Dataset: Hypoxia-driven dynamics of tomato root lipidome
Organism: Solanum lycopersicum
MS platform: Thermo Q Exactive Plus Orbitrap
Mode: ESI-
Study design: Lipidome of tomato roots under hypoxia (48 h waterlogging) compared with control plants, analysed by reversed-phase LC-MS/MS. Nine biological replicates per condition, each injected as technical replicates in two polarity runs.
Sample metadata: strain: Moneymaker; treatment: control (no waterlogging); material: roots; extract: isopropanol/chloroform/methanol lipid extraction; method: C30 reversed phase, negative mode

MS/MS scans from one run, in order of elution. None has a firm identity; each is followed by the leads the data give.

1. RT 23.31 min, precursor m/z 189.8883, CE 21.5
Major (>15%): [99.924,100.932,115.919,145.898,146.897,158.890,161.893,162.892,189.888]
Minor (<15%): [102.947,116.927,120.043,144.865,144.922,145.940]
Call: Likely inorganic or metal-containing ion. (p = 0.80) The spectrum may be mixed.

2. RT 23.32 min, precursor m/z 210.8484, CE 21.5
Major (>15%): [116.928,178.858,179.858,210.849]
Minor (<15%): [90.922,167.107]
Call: Likely inorganic or metal-containing ion. (p = 0.80) The spectrum may be mixed.

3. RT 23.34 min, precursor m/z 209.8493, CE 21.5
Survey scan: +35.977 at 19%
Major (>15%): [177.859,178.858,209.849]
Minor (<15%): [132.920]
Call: Likely inorganic or metal-containing ion. A better scan would help confirm this. (p = 0.78)

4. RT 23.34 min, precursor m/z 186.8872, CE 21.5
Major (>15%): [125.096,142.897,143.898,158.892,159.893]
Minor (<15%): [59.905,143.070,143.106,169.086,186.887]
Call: Likely inorganic or metal-containing ion. (p = 0.80) The spectrum may be mixed.

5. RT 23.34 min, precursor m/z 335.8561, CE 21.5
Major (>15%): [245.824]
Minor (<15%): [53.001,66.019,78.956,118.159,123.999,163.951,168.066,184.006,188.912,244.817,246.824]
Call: Likely inorganic or metal-containing ion. (p = 0.80)

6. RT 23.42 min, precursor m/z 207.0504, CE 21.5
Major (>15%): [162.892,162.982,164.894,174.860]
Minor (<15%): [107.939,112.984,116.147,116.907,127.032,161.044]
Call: Likely inorganic or metal-containing ion. (p = 0.80) The spectrum may be mixed.

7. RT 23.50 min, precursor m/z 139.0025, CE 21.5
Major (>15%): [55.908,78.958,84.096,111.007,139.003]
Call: Likely inorganic or metal-containing ion. A better scan would help confirm this. (p = 0.78)

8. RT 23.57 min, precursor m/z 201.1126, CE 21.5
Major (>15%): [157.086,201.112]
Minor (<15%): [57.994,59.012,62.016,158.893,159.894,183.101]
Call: Ion formula probably C10H17O4-. The spectrum may be mixed.

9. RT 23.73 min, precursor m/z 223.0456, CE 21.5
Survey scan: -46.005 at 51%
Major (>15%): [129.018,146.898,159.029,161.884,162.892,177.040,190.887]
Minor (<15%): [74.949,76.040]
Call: Likely inorganic or metal-containing ion. (p = 0.80)

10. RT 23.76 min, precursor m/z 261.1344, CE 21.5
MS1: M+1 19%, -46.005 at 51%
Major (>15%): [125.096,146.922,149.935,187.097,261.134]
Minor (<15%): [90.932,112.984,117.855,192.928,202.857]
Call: Ion formula probably C12H21O6-.

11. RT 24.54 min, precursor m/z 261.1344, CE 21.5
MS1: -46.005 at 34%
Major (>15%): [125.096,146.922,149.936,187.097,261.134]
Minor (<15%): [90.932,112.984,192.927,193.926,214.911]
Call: The ion is C12H21O6-.

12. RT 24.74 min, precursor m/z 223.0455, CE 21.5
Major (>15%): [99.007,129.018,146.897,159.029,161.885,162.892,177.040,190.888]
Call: Likely inorganic or metal-containing ion. (p = 0.80) The spectrum may be mixed.

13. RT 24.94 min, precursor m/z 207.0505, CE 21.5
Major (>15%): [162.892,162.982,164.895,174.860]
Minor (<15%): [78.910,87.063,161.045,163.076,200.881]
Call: Likely inorganic or metal-containing ion. (p = 0.80) The spectrum may be mixed.

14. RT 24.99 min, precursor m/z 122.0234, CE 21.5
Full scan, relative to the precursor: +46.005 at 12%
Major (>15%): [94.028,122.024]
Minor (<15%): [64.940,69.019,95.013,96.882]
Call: Mass differences fit HCN to 95.013, CO to 94.028.

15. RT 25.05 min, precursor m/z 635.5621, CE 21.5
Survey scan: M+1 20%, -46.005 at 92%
Major (>15%): [589.556 [C39H73O3-]]
Minor (<15%): [70.954,116.931]
Call: Ion formula probably C40H75O5-. Likely class: Glycerolipids. (p = 0.89)

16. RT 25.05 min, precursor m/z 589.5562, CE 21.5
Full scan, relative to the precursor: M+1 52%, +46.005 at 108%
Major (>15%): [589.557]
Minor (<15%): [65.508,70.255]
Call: Ion formula probably C39H73O3-. This ion alone may not settle the call.
